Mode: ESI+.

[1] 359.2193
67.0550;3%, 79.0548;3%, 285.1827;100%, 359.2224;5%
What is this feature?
Ion C20H32NaO4+, likely [M+Na]+ of C20H32O4; structure open. Confidence 0.72. Collision energy 27.5.

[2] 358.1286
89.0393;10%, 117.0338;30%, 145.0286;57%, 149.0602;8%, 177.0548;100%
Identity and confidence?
Fragment formulas: 177.0548 C10H9O3+, 145.0286 C9H5O2+. Ion formula probably C19H20NO6+. Confidence 0.83. Collision energy 27.5.

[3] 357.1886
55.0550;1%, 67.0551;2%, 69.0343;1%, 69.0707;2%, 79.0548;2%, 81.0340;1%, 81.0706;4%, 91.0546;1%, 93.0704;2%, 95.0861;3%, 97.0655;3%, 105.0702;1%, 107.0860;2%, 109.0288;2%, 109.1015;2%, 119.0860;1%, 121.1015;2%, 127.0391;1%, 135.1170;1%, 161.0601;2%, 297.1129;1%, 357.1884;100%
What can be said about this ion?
Fragments with one fitting formula: 97.0655 C6H9O+, 95.0861 C7H11+, 93.0704 C7H9+. No confident formula. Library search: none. Collision energy 27.5.

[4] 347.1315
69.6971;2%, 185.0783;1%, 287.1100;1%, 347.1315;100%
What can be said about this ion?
Mass differences fit C2H4O2 to 287.1100, C6H10O5 to 185.0783. Fragment formulas: 287.1100 C11H20NaO7+, 185.0783 C7H14NaO4+. The ion is C13H24NaO9+. Confidence 0.91. Collision energy 27.5.

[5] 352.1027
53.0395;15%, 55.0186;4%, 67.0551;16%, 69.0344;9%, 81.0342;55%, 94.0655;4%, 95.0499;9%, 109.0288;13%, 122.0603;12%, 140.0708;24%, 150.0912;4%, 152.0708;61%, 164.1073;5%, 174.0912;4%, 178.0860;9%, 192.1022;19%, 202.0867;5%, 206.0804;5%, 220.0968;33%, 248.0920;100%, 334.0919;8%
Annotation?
Fragments: 248.0920 C13H14NO4+, 220.0968 C12H14NO3+, 192.1022 C11H14NO2+, 152.0708 C8H10NO2+, 140.0708 C7H10NO2+, 81.0342 C5H5O+. Ion formula probably C16H18NO8+. Confidence 0.78. Collision energy 27.5.

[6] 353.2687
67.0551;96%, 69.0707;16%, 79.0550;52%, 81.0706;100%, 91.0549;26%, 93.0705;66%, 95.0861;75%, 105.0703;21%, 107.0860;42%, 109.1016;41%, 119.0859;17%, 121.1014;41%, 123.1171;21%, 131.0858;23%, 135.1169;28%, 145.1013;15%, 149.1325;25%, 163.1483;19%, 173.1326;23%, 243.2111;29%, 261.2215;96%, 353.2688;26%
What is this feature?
Peaks explained: 261.2215 C18H29O+, 95.0861 C7H11+, 93.0705 C7H9+, 81.0706 C6H9+, 79.0550 C6H7+, 67.0551 C5H7+. Tentatively the lipid MG 18:3 (C21H36O4, [M+H]+). Confidence 0.57. Collision energy 27.5.

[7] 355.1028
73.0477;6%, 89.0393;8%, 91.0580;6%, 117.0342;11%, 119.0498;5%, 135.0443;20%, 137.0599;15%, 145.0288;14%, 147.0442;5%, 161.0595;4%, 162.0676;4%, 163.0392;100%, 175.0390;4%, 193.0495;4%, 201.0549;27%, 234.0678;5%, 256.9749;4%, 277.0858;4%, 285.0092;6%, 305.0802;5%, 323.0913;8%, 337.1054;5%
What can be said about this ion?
Fragment formulas: 201.0549 C12H9O3+, 163.0392 C9H7O3+, 137.0599 C8H9O2+, 135.0443 C8H7O2+. [M+H]+ of C16H18O9; a weak lead is Chlorogenic Acid, O=C(C=Cc1ccc(O)c(O)c1)OC1CC(O)(C(=O)O)CC(O)C1O or something close to it. Confidence 0.56. Collision energy 27.5.
Candidates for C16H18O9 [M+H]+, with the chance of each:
- Chlorogenic Acid, O=C(C=Cc1ccc(O)c(O)c1)OC1CC(O)(C(=O)O)CC(O)C1O, p=0.10
- O=C(C=Cc1ccc(O)c(O)c1)OC1CC(O)CC(O)(C(=O)O)C1O, p=0.06
- 3-O-caffeoyl-2-(2-propyl)-2-hydroxybutanedioic acid, CC(C)C(O)(C(=O)O)C(OC(=O)C=Cc1ccc(O)c(O)c1)C(=O)O, p=0.05
- Cryptochlorogenic acid, O=C(C=Cc1ccc(O)c(O)c1)OC1C(O)CC(O)(C(=O)O)CC1O, p=0.03
- other, p=0.76

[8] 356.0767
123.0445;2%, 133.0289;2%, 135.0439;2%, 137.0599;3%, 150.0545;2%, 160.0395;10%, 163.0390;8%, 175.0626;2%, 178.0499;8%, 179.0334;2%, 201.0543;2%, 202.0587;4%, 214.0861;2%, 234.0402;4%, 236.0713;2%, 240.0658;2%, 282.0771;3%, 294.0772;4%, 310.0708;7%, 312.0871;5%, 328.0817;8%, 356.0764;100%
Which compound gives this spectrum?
Mass differences fit CO to 328.0817, CO2 to 312.0871, CH2O2 to 310.0708, C2H2O3 to 282.0771. Main product ions: 328.0817 C17H14NO6+, 312.0871 C17H14NO5+, 310.0708 C17H12NO5+, 178.0499 C9H8NO3+, 163.0390 C9H7O3+, 160.0395 C9H6NO2+. Ion C18H14NO7+, likely [M+H]+ of C18H13NO7; structure open. Confidence 0.81. Collision energy 27.5.

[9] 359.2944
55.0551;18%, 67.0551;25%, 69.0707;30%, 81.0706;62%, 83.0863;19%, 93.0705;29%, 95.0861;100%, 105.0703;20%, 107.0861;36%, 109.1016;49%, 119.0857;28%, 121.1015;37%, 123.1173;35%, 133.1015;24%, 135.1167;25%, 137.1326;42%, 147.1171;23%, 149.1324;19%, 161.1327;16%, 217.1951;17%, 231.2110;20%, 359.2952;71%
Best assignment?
Assigned ions: 137.1326 C10H17+, 121.1015 C9H13+, 109.1016 C8H13+, 107.0861 C8H11+, 95.0861 C7H11+, 81.0706 C6H9+. [M+H-H2O]+ of C24H40O3; best candidate, uncertain: Lithocholic acid, CC(CCC(=O)O)C1CCC2C3CCC4CC(O)CCC4(C)C3CCC12C. Class: Steroids and steroid derivatives. Confidence 0.59. Collision energy 27.5.
Candidates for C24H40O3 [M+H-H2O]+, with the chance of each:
- Lithocholic acid, CC(CCC(=O)O)C1CCC2C3CCC4CC(O)CCC4(C)C3CCC12C, p=0.59
- CC(CCC(=O)O)C1CCC2C3CCC4CCCC(O)C4(C)C3CCC12C, p=0.04
- 7alpha-Hydroxy-5beta-cholan-24-oic Acid, CC(CCC(=O)O)C1CCC2C3C(O)CC4CCCCC4(C)C3CCC12C, p=0.03
- other, p=0.34

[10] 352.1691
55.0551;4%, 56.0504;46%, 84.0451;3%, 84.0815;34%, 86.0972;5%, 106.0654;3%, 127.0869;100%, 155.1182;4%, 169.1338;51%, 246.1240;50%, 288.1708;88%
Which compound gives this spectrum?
Ranked ion formulas (unconfirmed): C17H26N3O3S+ 0.82. If right, neutral C17H25N3O3S, [M+H]+. Under C17H26N3O3S+: assigned ions: 288.1708 C16H22N3O2+, 127.0869 C6H11N2O+. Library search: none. Collision energy 27.5.

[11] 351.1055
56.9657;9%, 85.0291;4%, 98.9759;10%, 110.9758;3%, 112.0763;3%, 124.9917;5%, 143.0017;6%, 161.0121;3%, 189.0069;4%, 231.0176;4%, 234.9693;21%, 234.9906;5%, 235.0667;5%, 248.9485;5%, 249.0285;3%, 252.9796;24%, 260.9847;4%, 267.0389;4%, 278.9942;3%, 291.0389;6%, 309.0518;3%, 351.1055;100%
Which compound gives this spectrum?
Fragments with one fitting formula: 112.0763 C6H10NO+, 85.0291 C4H5O2+. No confident formula. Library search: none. Collision energy 27.5.

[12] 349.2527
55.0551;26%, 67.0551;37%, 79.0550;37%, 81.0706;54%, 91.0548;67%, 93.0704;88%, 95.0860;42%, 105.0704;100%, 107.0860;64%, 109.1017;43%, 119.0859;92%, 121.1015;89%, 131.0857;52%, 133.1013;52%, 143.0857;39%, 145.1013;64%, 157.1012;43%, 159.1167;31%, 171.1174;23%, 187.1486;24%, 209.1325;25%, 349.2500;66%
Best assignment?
Ranked ion formulas (unconfirmed): C25H33O+ 0.83. Under C25H33O+: fragments: 121.1015 C9H13+, 119.0859 C9H11+, 105.0704 C8H9+, 93.0704 C7H9+. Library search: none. Collision energy 27.5.

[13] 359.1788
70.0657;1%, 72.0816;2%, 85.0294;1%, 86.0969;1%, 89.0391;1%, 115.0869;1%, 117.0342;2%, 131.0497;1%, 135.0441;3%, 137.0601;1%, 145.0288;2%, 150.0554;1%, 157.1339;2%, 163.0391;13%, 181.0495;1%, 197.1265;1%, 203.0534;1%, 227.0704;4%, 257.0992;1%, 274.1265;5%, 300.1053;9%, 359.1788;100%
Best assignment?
Mass differences fit C3H9N to 300.1053. Fragments with one fitting formula: 157.1339 C8H17N2O+, 89.0391 C7H5+, 86.0969 C5H12N+. No confident formula. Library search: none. Collision energy 27.5.

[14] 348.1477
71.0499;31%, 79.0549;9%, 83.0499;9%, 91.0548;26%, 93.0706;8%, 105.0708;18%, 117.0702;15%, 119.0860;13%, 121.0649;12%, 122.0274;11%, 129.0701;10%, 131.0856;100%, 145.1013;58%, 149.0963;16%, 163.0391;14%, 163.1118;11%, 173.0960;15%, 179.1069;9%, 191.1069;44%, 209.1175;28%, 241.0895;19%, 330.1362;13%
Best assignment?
Assigned ions: 191.1069 C12H15O2+, 145.1013 C11H13+, 131.0856 C10H11+, 71.0499 C4H7O+. Ion C15H26NO6S+, likely [M+H]+ of C15H25NO6S; structure open. Confidence 0.89. Collision energy 27.5.

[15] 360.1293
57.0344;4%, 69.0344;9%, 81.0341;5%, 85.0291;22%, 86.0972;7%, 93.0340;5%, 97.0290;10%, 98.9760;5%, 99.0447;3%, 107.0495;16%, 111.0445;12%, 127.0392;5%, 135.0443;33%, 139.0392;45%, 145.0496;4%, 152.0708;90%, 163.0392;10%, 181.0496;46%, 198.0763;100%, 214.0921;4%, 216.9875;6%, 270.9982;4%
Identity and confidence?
Mass differences fit C6H10O5 to 198.0763. Assigned ions: 198.0763 C9H12NO4+, 181.0496 C9H9O4+, 152.0708 C8H10NO2+, 139.0392 C7H7O3+. [M+H]+ of C15H21NO9; best candidate, uncertain: O=C(O)C(Cc1ccc(O)c(O)c1)NC1OC(CO)C(O)C(O)C1O. Class: Carboxylic acids and derivatives. Confidence 0.52. Collision energy 27.5.
Candidates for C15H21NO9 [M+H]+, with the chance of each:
- O=C(O)C(Cc1ccc(O)c(O)c1)NC1OC(CO)C(O)C(O)C1O, p=0.52
- DOPA 3'-glucoside, NC(Cc1ccc(O)c(OC2OC(CO)C(O)C(O)C2O)c1)C(=O)O, p=0.10
- other, p=0.38

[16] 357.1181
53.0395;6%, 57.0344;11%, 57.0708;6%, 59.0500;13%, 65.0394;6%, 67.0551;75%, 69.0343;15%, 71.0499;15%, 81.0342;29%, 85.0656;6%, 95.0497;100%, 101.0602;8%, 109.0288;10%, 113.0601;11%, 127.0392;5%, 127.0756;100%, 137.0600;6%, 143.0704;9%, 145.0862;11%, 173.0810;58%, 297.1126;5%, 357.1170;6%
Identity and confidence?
Peaks explained: 173.0810 C8H13O4+, 127.0756 C7H11O2+, 95.0497 C6H7O+, 81.0342 C5H5O+, 69.0343 C4H5O+, 67.0551 C5H7+. Ion C16H21O9+, likely [M+H]+ of C16H20O9; structure open. Confidence 0.84. Collision energy 27.5.

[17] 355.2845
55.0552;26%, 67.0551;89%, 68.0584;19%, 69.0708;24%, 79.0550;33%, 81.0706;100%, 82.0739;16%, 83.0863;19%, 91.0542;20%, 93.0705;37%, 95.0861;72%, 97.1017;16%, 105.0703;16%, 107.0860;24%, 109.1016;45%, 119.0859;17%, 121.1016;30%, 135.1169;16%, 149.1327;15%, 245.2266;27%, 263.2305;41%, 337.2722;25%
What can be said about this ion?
Main product ions: 109.1016 C8H13+, 95.0861 C7H11+, 81.0706 C6H9+, 67.0551 C5H7+. Ion C21H39O4+, likely [M+H]+ of C21H38O4; structure open. Confidence 0.91. Collision energy 27.5.

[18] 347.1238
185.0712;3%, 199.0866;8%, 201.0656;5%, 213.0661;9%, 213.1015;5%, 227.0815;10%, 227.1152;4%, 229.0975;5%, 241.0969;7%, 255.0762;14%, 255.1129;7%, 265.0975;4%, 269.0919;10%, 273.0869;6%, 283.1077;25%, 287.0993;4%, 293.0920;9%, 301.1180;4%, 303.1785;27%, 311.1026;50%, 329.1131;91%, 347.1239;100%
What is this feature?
Mass differences fit H2O to 329.1131, 2 H2O to 311.1026, 3 H2O to 293.0920, CH2O2 + H2O to 283.1077. Peaks explained: 329.1131 C17H17N2O5+, 311.1026 C17H15N2O4+, 283.1077 C16H15N2O3+, 255.0762 C14H11N2O3+. Ion C17H19N2O6+, likely [M+H]+ of C17H18N2O6; structure open. Confidence 0.86. Collision energy 27.5.
Candidates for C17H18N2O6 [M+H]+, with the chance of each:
- O=Cc1cc(CCC(=O)O)c(Cc2[nH]c(C=O)cc2CCC(=O)O)[nH]1, p=0.20
- other, p=0.80

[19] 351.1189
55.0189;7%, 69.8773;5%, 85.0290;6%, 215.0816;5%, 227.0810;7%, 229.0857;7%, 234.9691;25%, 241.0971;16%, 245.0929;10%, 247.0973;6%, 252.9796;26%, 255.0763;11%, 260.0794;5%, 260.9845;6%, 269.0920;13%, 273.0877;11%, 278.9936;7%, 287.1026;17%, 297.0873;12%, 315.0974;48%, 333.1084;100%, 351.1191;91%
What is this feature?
Mass differences fit H2O to 333.1084, 2 H2O to 315.0974, 3 H2O to 297.0873, CH2O2 + H2O to 287.1026. Peaks explained: 333.1084 C16H17N2O6+, 315.0974 C16H15N2O5+, 287.1026 C15H15N2O4+, 241.0971 C14H13N2O2+. Ion C16H19N2O7+, likely [M+H]+ of C16H18N2O7; structure open. Confidence 0.85. Collision energy 27.5.

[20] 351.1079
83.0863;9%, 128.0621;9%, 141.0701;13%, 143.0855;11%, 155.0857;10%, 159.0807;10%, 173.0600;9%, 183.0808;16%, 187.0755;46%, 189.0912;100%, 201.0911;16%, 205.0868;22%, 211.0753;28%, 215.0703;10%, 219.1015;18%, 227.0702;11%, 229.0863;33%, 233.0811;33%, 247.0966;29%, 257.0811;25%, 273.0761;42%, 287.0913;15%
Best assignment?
Mass differences fit CH2O2 + H2O to 287.0913. Peaks explained: 273.0761 C15H13O5+, 189.0912 C12H13O2+, 187.0755 C12H11O2+. Ion formula probably C17H19O8+. Confidence 0.85. Collision energy 27.5.

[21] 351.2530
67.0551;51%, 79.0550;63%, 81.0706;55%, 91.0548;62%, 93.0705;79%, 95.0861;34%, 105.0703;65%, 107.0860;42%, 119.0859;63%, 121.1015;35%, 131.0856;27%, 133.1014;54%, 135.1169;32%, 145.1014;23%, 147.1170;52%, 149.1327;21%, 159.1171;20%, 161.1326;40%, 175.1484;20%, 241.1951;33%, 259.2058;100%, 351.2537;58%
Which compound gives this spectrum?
Main product ions: 259.2058 C18H27O+, 119.0859 C9H11+, 105.0703 C8H9+, 93.0705 C7H9+. Ion C21H35O4+, likely [M+H]+ of C21H34O4; structure open. Confidence 0.93. Collision energy 27.5.

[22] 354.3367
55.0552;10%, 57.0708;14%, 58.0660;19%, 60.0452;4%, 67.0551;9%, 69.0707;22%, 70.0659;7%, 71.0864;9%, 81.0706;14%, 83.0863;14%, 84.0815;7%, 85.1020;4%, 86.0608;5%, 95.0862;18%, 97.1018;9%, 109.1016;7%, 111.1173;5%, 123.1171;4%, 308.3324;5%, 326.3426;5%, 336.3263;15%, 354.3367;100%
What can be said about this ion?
Mass differences fit H2O to 336.3263, CO to 326.3426, CH2O2 to 308.3324. Peaks explained: 95.0862 C7H11+, 69.0707 C5H9+, 58.0660 C3H8N+. Ion C22H44NO2+, likely [M+H]+ of C22H43NO2; structure open. Confidence 0.75. Collision energy 27.5.

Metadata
Species named by the depositors: Adiantum capillus-veneris
MS platform: Q Exactive
Project: Reference metabolome of Adiantum capillus-veneris, several tissues, redundant spectra removed
